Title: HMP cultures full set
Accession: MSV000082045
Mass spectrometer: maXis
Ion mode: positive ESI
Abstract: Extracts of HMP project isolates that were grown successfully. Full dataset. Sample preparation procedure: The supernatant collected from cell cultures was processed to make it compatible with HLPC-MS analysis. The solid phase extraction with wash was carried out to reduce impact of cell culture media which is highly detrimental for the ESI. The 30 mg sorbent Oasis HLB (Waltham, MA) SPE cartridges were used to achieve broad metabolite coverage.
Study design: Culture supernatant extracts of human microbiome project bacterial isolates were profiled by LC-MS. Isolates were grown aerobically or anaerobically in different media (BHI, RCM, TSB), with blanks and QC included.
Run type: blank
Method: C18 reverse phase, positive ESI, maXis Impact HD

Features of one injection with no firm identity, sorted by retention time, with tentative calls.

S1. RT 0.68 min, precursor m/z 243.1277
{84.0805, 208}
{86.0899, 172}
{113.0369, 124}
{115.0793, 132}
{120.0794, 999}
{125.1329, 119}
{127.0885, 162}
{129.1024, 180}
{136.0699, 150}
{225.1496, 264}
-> Low-mass fragments fit 129.1024 C6H13N2O+, 125.1329 C9H17+, 84.0805 C5H10N+. Commonly read as 84.0805 (lysine or pipecolate immonium), though other structures fit.

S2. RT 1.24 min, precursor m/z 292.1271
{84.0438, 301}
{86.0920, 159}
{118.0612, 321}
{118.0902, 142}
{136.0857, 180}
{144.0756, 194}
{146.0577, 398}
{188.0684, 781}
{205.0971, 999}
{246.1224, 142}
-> Ion formula probably C14H18N3O4+. Estimated probability 0.64.
Assigned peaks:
m/z 84.0438 C4H6NO+
m/z 118.0612 C3H8N3O2+
m/z 136.0857 C7H10N3+
m/z 144.0756 C5H10N3O2+
m/z 205.0971 C11H13N2O2+
m/z 246.1224 C13H16N3O2+
Candidates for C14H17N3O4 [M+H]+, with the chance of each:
NC(CO)C(=O)NC(Cc1c[nH]c2ccccc12)C(=O)O (0.39)
other (0.61)

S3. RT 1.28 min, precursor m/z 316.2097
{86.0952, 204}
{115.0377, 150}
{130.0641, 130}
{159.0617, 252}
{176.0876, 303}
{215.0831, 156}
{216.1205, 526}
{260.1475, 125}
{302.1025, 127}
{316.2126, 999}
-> Ion formula probably C16H30NO5+. A better scan would help confirm this. Much of the strong signal is not assigned to this ion.

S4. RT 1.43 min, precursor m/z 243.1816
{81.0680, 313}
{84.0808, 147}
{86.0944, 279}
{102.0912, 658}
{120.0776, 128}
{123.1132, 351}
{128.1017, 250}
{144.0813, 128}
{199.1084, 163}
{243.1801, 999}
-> Low-mass fragments fit 84.0808 C5H10N+. Commonly read as 84.0808 (lysine or pipecolate immonium), though other structures fit.

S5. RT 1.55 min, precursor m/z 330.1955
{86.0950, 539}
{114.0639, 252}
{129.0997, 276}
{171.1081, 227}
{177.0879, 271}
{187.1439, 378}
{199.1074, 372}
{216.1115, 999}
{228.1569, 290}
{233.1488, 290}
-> Low-mass fragments fit 86.0950 C5H12N+. Commonly read as 86.0950 (leucine or isoleucine immonium), though other structures fit.

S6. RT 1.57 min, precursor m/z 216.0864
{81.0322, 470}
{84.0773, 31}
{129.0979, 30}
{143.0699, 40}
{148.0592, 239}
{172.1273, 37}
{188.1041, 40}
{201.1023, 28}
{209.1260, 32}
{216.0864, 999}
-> [M+H]+ of C10H9N5O; best candidate, uncertain: kinetin, c1coc(CNc2[nH]cnc3ncnc2-3)c1. A better scan would help confirm this. Estimated probability 0.51.
Candidates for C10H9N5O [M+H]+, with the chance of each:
kinetin, c1coc(CNc2[nH]cnc3ncnc2-3)c1 (0.51)
N-(furan-2-ylmethyl)-1H-pyrazolo[5,4-d]pyrimidin-4-amine, c1coc(CN=c2ncnc3[nH][nH]cc2-3)c1 (0.12)
other (0.37)

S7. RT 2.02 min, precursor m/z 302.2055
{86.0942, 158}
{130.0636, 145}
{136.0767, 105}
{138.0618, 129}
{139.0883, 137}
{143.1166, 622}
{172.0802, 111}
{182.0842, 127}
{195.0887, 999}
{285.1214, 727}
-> Ion formula probably C14H28N3O4+. A better scan would help confirm this. Much of the strong signal is not assigned to this ion.

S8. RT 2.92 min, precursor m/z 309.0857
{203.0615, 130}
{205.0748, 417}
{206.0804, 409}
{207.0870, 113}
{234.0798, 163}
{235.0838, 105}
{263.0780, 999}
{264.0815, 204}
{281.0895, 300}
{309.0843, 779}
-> Ion formula probably C17H13N2O4+. A better scan would help confirm this.

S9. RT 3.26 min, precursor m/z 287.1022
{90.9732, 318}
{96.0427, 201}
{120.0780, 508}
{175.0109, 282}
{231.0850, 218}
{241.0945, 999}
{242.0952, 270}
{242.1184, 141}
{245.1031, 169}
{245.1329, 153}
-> Composition C15H15N2O4+; not identified further. A better scan would help confirm this.

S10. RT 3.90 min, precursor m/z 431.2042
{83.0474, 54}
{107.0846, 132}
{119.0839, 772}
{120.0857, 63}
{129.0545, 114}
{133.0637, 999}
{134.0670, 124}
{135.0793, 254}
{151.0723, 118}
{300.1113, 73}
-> Ion formula probably C24H31O7+. A better scan would help confirm this. Estimated probability 0.79.
Assigned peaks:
m/z 107.0846 C8H11+
m/z 129.0545 C6H9O3+
m/z 133.0637 C9H9O+
m/z 135.0793 C9H11O+

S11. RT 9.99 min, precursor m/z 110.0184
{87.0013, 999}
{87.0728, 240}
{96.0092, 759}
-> Reads as magnesium adduct ion (MgC2H7O2Na+). A better scan would help confirm this. Estimated probability 0.76.
